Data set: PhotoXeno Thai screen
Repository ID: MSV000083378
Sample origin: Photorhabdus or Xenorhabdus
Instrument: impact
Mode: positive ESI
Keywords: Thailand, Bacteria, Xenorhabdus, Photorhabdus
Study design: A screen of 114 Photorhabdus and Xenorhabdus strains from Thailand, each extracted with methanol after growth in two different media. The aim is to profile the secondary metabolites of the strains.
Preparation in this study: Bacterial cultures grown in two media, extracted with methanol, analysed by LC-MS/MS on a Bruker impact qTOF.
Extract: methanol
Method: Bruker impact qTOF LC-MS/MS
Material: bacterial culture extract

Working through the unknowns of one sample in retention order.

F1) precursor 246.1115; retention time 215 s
strong (>30%): 112.075 [C6H10NO+] 120.080 [C8H10N+] 121.064 [C8H9O+] 130.086 [C6H12NO2+] 140.106 158.100 200.109 204.106
medium (5-30%): 96.042 [C5H6NO+] 103.052 110.095 [C7H12N+] 112.111 115.020 117.054 [C5H9O3+] 132.047 144.079 [C10H10N+] 154.072 246.115
Annotation: Tentative composition C14H16NO3+. A better scan would help confirm this. (p = 0.68)

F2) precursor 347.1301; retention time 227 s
strong (>30%): 95.059 [C5H7N2+] 128.081 [C5H10N3O+] 137.023 [C7H5O3+] 211.119 [C9H15N4O2+]
medium (5-30%): 96.066 110.070 [C5H8N3+] 112.086 [C5H10N3+] 129.082 133.031 138.025 138.065 [C6H8N3O+] 212.121 220.060 [C11H10NO4+] 221.097 347.134 [C16H19N4O5+ precursor]
weak (<5%): 126.065 [C5H8N3O+] 133.085 144.081 [C10H10N+]
Annotation: Likely formula C16H18N4O5 ([M+H]+, ion C16H19N4O5+). Likely class: Carboxylic acids and derivatives. (p = 0.90).
Structure candidates for C16H18N4O5 [M+H]+, most likely first: CC1OC(c2cccc(O)c2O)=NC1C(=O)N(O)CCc1c[nH]cn1 30%; OPV, CC1ON(CCc2cnc[nH]2)C(=O)C1NC(=O)c1cccc(O)c1O 23%; something else 47%

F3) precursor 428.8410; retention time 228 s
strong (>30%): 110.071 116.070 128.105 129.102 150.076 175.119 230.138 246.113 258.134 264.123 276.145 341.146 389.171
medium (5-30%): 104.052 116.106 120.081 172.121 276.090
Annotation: Fragments with one fitting formula: 116.070 C5H10NO2+. No confident formula. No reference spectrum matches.

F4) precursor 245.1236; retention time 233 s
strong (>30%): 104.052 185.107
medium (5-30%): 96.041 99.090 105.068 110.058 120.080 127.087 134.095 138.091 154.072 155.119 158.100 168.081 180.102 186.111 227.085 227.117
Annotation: Fragments with one fitting formula: 99.090 C5H11N2+. No confident formula. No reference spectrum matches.

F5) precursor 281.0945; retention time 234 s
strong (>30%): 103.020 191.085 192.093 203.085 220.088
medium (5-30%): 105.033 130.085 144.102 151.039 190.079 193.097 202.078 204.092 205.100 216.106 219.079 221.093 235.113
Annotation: Probably not a sample metabolite as such: calcium adduct ion, CaC14H22OCl+. (p = 0.53)

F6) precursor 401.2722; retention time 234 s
strong (>30%): 103.053 [C8H7+] 110.095 [C7H12N+] 128.080 [C5H10N3O+] 128.106 [C7H14NO+] 141.970 156.102 [C8H14NO2+] 158.096 [C11H12N+] 188.070 [C11H10NO2+] 199.052 200.036 214.086 [C13H12NO2+] 231.113 241.066 243.079 259.076 311.141 313.119
medium (5-30%): 147.113 [C6H15N2O2+]
Annotation: Likely formula C19H36N4O5 ([M+H]+, ion C19H37N4O5+). Likely class: Polypeptides. A better scan would help confirm this. (p = 0.84)

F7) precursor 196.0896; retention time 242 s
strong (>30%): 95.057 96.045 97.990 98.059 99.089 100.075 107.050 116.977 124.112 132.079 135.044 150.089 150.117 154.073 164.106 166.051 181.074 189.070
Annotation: No confident formula. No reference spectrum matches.

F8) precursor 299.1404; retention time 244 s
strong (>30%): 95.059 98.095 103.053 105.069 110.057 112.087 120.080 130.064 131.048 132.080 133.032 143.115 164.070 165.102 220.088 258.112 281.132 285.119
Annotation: Losses from the precursor: H2O to 281.132. Ranked ion formulas (unconfirmed): C14H23N2O3S+, score 0.56; C17H19N2O3+, score 0.11. If right, neutral C14H22N2O3S, [M+H]+. Assuming C14H23N2O3S+: fragments: 281.132 C14H21N2O2S+, 258.112 C12H20NO3S+, 165.102 C9H13N2O+, 164.070 C9H10NO2+, 143.115 C7H15N2O+, 133.032 C5H9O2S+, 132.080 C9H10N+, 131.048 C9H7O+, 130.064 C9H8N+, 120.080 C8H10N+, 105.069 C8H9+, 103.053 C8H7+, 98.095 C6H12N+, 95.059 C5H7N2+. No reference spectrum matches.

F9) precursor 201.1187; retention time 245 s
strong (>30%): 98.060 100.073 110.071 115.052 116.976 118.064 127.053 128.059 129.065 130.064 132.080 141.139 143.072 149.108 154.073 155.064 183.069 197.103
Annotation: Fragments with one fitting formula: 141.139 C8H17N2+. No confident formula. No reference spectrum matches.

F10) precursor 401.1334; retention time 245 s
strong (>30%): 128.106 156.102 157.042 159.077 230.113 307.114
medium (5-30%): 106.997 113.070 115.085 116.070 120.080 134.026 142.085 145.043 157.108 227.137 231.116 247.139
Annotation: Fragments with one fitting formula: 116.070 C5H10NO2+, 115.085 C5H11N2O+. No confident formula. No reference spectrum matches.

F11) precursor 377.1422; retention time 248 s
strong (>30%): 243.088 [C12H11N4O2+ from *n1c2nc(=O)[nH]c(=O)c-2nc2cc(C)c(C)cc21] 377.146 [C17H21N4O6+ precursor]
medium (5-30%): 99.044 [C5H7O2+] 116.069 [C5H10NO2+] 120.079 [C8H10N+] 122.026 129.101 [C6H13N2O+] 134.027 150.950 172.086 [C10H10N3+] 181.043 [C4H9N2O6+] 198.065 [C11H8N3O+] 200.080 [C11H10N3O+] 212.061 216.076 [C11H10N3O2+] 218.085 232.100 244.090
Annotation: [M+H]+ of C17H20N4O6, probably Riboflavin, Cc1cc2nc3c(=O)[nH]c(=O)nc-3n(CC(O)C(O)C(O)CO)c2cc1C. Likely class: Pteridines and derivatives. (p = 0.75).
Structure candidates for C17H20N4O6 [M+H]+, most likely first: Riboflavin, Cc1cc2nc3c(=O)[nH]c(=O)nc-3n(CC(O)C(O)C(O)CO)c2cc1C 75%; Cc1cc2nc(-c3nnco3)c(=O)n(CC(O)C(O)C(O)CO)c2cc1C 6%; Cc1cc2nc3[nH]c(=O)n(CC(O)C(O)C(O)CO)c(=O)c3nc2cc1C 5%; Cc1cccc2c1nc1c(=O)n(C)c(=O)nc-1n2CC(O)C(O)C(O)CO 5%; something else 9%

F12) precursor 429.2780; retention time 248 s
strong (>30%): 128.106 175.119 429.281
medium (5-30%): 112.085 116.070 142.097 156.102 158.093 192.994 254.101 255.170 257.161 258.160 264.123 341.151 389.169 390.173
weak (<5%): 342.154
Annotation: Fragments with one fitting formula: 116.070 C5H10NO2+. No confident formula. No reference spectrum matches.

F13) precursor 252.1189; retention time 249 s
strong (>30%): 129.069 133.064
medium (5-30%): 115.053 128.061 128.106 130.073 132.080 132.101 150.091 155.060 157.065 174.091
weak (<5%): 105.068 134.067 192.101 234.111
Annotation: Ranked ion formulas (unconfirmed): C13H18NO4+, score 0.50; C11H19NNaO4+, score 0.13. If right, neutral C13H17NO4, [M+H]+. Assuming C13H18NO4+: fragments: 192.101 C11H14NO2+, 174.091 C11H12NO+, 157.065 C11H9O+, 150.091 C9H12NO+, 133.064 C9H9O+, 132.101 C6H14NO2+, 132.080 C9H10N+, 129.069 C10H9+, 128.106 C7H14NO+, 115.053 C9H7+, 105.068 C8H9+. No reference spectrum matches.

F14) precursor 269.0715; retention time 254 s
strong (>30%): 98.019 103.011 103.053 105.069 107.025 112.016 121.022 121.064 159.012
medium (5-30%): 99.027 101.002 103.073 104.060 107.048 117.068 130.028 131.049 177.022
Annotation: No confident formula. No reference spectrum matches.

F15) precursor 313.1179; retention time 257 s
strong (>30%): 103.020 [C4H7OS+] 120.080 [C8H10N+] 122.059 [C7H8NO+] 146.060 [C9H8NO+] 154.085 [C8H12NO2+]
medium (5-30%): 96.043 [C5H6NO+] 103.053 [C8H7+] 114.054 [C5H8NO2+] 128.049 [C9H6N+] 130.065 [C9H8N+] 131.048 [C9H7O+] 132.080 [C9H10N+] 141.066 [C6H9N2O2+] 153.101 [C8H13N2O+] 166.050 [C8H8NO3+] 178.086 [C10H12NO2+] 183.088 209.129
Annotation: Likely formula C14H20N2O4S ([M+H]+, ion C14H21N2O4S+). (p = 0.73).
Structure candidates for C14H20N2O4S [M+H]+, most likely first: CSCC(N)C(O)C(=O)NC(Cc1ccccc1)C(=O)O (in silico) 10%; something else 90%

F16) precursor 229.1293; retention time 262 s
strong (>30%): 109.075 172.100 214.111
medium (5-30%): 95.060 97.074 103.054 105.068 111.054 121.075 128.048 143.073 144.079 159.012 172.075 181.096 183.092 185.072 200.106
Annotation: Ranked ion formulas (unconfirmed): C14H17N2O+, score 0.22. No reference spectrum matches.

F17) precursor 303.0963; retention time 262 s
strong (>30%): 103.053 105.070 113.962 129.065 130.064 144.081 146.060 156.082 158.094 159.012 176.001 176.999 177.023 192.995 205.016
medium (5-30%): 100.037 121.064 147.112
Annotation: No confident formula. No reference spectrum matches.

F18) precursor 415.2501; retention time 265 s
strong (>30%): 133.085 [C6H13O3+]
medium (5-30%): 120.079 128.106 130.066 131.069 [C6H11O3+] 132.064 134.955 147.058 148.972 [C3HO7+] 149.023 [C8H5O3+] 166.984 170.118 175.120 177.113 [C8H17O4+] 195.011 [C5H7O8+] 210.112 283.077 395.129
Annotation: Tentative composition C18H39O10+. Another ion of the same compound would help confirm this. (p = 0.73)

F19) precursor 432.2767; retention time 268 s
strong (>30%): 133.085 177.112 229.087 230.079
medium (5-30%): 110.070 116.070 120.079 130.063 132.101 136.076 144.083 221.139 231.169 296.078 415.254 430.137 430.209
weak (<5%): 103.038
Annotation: Tentative composition C18H42NO10+. A better scan would help confirm this.

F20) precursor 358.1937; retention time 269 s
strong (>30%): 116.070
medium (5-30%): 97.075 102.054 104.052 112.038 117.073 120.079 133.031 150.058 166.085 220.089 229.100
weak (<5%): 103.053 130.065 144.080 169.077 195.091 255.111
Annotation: Fragments with one fitting formula: 116.070 C5H10NO2+, 102.054 C4H8NO2+. No confident formula. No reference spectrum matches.

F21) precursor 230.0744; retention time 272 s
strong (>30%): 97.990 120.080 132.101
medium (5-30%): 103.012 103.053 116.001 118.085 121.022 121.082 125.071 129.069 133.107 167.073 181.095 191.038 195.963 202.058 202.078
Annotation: The ion is C11H13NNaO3+. Another ion of the same compound would help confirm this. Much of the strong signal is not assigned to this ion.

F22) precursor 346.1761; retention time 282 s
strong (>30%): 104.052 [C4H10NS+] 153.102 [C8H13N2O+] 201.106 [C9H17N2OS+]
medium (5-30%): 105.055 108.079 [C7H10N+] 118.085 [C5H12NO2+] 120.081 [C8H10N+] 146.059 [C9H8NO+] 154.104 156.080 [C11H10N+] 188.070 [C11H10NO2+] 202.109 203.101 [C8H15N2O4+] 229.101 [C10H17N2O2S+] 249.127 [C10H21N2O3S+]
weak (<5%): 105.068 [C8H9+] 135.043 [C8H7O2+] 158.099 [C8H16NS+]
Annotation: Likely formula C15H27N3O4S ([M+H]+, ion C15H28N3O4S+). Likely class: Carboxylic acids and derivatives. (p = 0.77).
Structure candidates for C15H27N3O4S [M+H]+, most likely first: Pro-Met-Val, CSCCC(NC(=O)C1CCCN1)C(=O)NC(C(=O)O)C(C)C 29%; CCCC(NC(=O)C(CCSC)NC(=O)C1CCCN1)C(=O)O (in silico) 3%; something else 68%

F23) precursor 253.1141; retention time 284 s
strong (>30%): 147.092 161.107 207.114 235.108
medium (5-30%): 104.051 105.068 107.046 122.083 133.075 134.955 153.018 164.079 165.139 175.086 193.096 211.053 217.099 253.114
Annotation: Losses from the precursor: C2H4O2 to 193.096. Fragments with one fitting formula: 165.139 C10H17N2+. Ranked ion formulas (unconfirmed): C12H17N2O4+, score 0.08. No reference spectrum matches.

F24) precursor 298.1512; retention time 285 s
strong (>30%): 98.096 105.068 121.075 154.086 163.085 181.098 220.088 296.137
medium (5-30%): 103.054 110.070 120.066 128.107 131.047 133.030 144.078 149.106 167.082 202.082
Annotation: Fragments with one fitting formula: 98.096 C6H12N+. Ranked ion formulas (unconfirmed): C17H20N3O2+, score 0.10. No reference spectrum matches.

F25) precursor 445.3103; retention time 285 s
strong (>30%): 99.090 [C5H11N2+] 128.106 [C7H14NO+] 175.119 [C6H15N4O2+] 409.291 [C20H37N6O3+] 427.303 [C20H39N6O4+] 443.297
medium (5-30%): 100.075 [C5H10NO+] 120.080 [C8H10N+] 141.113 [C6H13N4+] 142.097 [C6H12N3O+] 149.074 158.092 [C6H12N3O2+] 212.176 271.175 [C12H23N4O3+] 317.116 367.270 [C19H35N4O3+] 428.307 445.312 [C20H41N6O5+ precursor]
Annotation: Tentative composition C20H41N6O5+. Another ion of the same compound would help confirm this. (p = 0.80)
